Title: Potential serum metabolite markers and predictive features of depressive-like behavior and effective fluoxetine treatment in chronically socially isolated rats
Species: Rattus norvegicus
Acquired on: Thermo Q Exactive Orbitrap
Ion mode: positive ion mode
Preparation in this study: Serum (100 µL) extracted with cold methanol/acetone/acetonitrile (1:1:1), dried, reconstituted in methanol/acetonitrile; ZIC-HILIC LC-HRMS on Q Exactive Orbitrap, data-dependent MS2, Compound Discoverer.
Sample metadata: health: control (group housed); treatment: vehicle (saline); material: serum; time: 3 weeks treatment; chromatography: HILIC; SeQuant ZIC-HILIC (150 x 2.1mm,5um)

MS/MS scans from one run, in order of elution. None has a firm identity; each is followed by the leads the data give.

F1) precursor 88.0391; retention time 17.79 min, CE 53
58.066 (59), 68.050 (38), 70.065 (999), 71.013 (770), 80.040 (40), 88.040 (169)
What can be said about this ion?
Ion formula C3H6NO2+; adduct and structure open. The spectrum may be mixed.

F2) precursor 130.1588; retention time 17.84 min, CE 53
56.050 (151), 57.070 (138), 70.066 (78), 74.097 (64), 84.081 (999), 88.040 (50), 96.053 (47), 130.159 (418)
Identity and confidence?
Best ion formula, uncertain: C8H20N+. Some main peaks are unassigned, so the spectrum may be mixed. The spectrum may be mixed.

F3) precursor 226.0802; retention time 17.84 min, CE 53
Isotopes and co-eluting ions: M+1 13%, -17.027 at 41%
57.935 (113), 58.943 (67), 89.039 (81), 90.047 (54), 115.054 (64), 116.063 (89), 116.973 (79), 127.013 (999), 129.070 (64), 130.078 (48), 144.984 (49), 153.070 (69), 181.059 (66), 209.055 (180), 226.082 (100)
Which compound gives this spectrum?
Ion formula C12H15ClNO+; adduct and structure open. The selected precursor is its M+2 isotope peak.

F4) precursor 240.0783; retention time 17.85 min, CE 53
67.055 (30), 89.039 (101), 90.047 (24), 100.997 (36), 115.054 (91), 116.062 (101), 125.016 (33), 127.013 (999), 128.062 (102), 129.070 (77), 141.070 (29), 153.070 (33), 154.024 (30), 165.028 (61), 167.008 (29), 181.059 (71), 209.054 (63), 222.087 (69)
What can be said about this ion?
Unassigned. The spectrum may be mixed.

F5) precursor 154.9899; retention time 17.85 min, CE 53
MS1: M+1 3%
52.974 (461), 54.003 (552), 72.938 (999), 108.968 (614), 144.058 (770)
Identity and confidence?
Likely inorganic or metal-containing ion. Estimated probability 0.65.

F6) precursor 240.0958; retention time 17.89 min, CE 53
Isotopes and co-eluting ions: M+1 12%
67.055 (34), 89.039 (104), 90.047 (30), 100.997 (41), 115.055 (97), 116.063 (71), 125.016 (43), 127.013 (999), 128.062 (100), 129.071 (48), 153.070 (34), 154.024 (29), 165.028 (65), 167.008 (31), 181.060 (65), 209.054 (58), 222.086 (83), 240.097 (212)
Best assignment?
Ion formula C13H17ClNO+; adduct and structure open. The selected precursor is its M+2 isotope peak.

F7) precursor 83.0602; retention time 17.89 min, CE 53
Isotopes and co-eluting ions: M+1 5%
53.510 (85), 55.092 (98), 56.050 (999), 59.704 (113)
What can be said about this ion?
Likely formula C4H6N2 ([M+H]+, ion C4H7N2+). This scan alone may not settle the call. Estimated probability 0.71.
Structure candidates for C4H6N2 [M+H]+, most likely first: 4-methylimidazole, Cc1cnc[nH]1: 0.29; Fomepizole, Cc1cn[nH]c1: 0.11; 2-Methylimidazole, Cc1ncc[nH]1: 0.05; 1-Methylimidazole, Cn1ccnc1: 0.04; other: 0.51
Annotated peaks: 56.050 C3H6N+ loss of HCN

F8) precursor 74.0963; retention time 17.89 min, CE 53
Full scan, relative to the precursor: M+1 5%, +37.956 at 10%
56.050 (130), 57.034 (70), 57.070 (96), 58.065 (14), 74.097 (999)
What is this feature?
Likely formula C4H11N ([M+H]+, ion C4H12N+).

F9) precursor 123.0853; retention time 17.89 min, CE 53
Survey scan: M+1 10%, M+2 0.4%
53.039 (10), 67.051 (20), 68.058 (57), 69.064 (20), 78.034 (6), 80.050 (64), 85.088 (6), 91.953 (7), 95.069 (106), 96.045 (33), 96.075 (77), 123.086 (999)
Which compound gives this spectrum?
Neutral losses: HCN to 96.075.

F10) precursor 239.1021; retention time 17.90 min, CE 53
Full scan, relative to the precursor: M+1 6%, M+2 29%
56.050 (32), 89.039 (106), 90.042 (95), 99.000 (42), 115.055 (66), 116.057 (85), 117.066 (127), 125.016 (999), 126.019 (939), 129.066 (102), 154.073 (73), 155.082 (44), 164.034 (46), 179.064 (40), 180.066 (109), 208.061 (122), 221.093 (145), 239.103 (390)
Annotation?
Ion formula C13H17ClNO+; adduct and structure open. The selected precursor is its M+1 isotope peak.

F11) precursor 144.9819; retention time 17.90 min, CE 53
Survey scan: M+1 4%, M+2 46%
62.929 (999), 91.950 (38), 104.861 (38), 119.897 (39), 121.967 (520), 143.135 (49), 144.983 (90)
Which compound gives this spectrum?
Likely inorganic or metal-containing ion. Estimated probability 0.65.

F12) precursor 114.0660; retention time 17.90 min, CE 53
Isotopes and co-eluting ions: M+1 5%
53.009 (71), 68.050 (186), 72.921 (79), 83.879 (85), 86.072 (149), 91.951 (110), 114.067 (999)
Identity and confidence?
Likely formula C4H7N3O ([M+H]+, ion C4H8N3O+).

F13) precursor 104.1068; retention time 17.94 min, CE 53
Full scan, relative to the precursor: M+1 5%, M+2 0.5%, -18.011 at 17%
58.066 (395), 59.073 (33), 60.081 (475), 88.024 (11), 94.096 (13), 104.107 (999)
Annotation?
[M]+ of C5H14NO; best candidate, uncertain: Choline, C[N+](C)(C)CCO. Estimated probability 0.59.
Structure candidates for C5H14NO [M]+, most likely first: Choline, C[N+](C)(C)CCO: 0.59; other: 0.41
Annotated peaks: 58.066 C3H8N+ loss of C2H6O; 60.081 C3H10N+ loss of C2H4O; 104.107 C5H14NO+ precursor

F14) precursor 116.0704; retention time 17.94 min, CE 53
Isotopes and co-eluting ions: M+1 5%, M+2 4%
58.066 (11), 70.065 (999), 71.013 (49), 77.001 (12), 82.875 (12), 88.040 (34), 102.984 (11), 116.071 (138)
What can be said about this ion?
[M+H]+ of C5H9NO2; best candidate, uncertain: Proline, O=C(O)C1CCCN1. Estimated probability 0.58.
Structure candidates for C5H9NO2 [M+H]+, most likely first: Proline, O=C(O)C1CCCN1: 0.58; other: 0.42
Annotated peaks: 70.065 C4H8N+ loss of CH2O2; 71.013 C3H3O2+ loss of C2H7N; 116.071 C5H10NO2+ precursor

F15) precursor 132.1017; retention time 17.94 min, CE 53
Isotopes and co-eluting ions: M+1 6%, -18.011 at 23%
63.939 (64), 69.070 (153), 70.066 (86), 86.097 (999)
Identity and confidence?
Likely formula C6H13NO2 ([M+H]+, ion C6H14NO2+). Class: Carboxylic acids and derivatives. Estimated probability 0.77.
Structure candidates for C6H13NO2 [M+H]+, most likely first: Isoleucine, CCC(C)C(N)C(=O)O: 0.30; Leucine, CC(C)CC(N)C(=O)O: 0.08; other: 0.62
Annotated peaks: 69.070 C5H9+ loss of CH5NO2; 70.066 C4H8N+ loss of C2H6O2; 86.097 C5H12N+ loss of CH2O2

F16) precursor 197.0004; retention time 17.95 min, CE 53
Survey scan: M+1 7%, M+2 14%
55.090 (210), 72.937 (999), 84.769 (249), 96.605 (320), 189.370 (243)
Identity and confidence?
Likely inorganic or metal-containing ion. This scan alone may not settle the call. Estimated probability 0.78.

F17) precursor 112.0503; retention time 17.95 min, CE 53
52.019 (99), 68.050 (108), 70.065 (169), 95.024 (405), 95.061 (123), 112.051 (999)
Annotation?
Likely formula C4H5N3O ([M+H]+, ion C4H6N3O+). Estimated probability 0.88.
Structure candidates for C4H5N3O [M+H]+, most likely first: Cytosine, N=c1ccnc(O)[nH]1: 0.34; other: 0.66
Annotated peaks: 52.019 C3H2N+ loss of CH4N2O; 95.024 C4H3N2O+ loss of NH3; 112.051 C4H6N3O+ precursor

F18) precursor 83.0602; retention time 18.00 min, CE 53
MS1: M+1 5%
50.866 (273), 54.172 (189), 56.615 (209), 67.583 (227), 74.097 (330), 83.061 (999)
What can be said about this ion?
Ion formula C4H7N2+; adduct and structure open. This scan alone may not settle the call. Some main peaks are unassigned, so the spectrum may be mixed.

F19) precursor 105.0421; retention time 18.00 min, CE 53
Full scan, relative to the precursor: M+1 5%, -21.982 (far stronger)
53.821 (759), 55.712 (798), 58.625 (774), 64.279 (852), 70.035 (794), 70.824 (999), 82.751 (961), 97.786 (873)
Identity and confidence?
Best ion formula, uncertain: C4H6N2Na+. This ion alone may not settle the call. Some main peaks are unassigned, so the spectrum may be mixed.

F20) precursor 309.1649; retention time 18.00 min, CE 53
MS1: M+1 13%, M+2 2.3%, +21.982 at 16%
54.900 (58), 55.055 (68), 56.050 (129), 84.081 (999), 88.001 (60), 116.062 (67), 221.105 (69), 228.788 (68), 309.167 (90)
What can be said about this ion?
[M+H]+ of C12H24N2O7; best candidate, uncertain: fructosyl-lysine, NC(CCCCNCC(=O)C(O)C(O)C(O)CO)C(=O)O. This scan alone may not settle the call. Estimated probability 0.53.
Structure candidates for C12H24N2O7 [M+H]+, most likely first: fructosyl-lysine, NC(CCCCNCC(=O)C(O)C(O)C(O)CO)C(=O)O: 0.53; NCCCCC(NCC1(O)OCC(O)C(O)C1O)C(=O)O: 0.04; NC(CCCCNCC1(O)OCC(O)C(O)C1O)C(=O)O: 0.03; other: 0.40
Annotated peaks: 55.055 C4H7+; 56.050 C3H6N+; 84.081 C5H10N+; 309.167 C12H25N2O7+ precursor

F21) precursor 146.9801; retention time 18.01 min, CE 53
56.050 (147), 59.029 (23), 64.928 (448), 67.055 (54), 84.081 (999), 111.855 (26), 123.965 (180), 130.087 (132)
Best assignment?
No confident match or formula. The spectrum may be mixed.

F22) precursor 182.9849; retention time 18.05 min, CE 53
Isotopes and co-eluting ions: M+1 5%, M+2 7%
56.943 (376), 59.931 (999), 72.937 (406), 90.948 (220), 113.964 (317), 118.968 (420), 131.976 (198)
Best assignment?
Likely inorganic or metal-containing ion. Estimated probability 0.80.

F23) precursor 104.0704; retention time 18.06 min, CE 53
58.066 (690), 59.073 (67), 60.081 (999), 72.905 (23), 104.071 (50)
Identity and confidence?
Likely formula C4H9NO2 ([M+H]+, ion C4H10NO2+). Estimated probability 0.74. The spectrum may be mixed.
Annotated peaks: 58.066 C3H8N+ loss of CH2O2; 60.081 C3H10N+ loss of CO2; 104.071 C4H10NO2+ precursor

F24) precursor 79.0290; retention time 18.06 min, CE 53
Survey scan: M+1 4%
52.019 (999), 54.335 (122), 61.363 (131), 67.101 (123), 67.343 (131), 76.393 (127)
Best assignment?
Likely formula C4H2N2 ([M+H]+, ion C4H3N2+). This scan alone may not settle the call. Estimated probability 0.79.
Annotated peaks: 52.019 C3H2N+ loss of HCN

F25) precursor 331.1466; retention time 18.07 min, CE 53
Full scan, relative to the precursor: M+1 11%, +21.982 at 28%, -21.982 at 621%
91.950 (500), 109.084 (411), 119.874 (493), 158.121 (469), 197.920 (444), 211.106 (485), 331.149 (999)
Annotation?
Ion formula C12H24N2NaO7+; adduct and structure open. This ion alone may not settle the call. Some main peaks are unassigned, so the spectrum may be mixed.
